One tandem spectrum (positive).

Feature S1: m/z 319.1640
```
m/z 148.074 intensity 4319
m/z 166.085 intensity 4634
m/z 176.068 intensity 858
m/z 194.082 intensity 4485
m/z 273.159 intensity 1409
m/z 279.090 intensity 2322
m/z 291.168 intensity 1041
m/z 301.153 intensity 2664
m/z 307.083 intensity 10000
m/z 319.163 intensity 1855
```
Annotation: Ion formula probably C17H23N2O4+. RT 3.4 min.

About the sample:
Organism or sample type: Homo sapiens
MS platform: maXis
Preparation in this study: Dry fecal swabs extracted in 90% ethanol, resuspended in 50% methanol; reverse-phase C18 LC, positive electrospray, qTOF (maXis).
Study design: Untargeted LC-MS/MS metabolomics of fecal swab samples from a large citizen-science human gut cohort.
Clinical group: unhealthy (not otherwise specified)
Extract: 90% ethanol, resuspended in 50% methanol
Material: feces
Project: AmericanGut3K dataset
MassIVE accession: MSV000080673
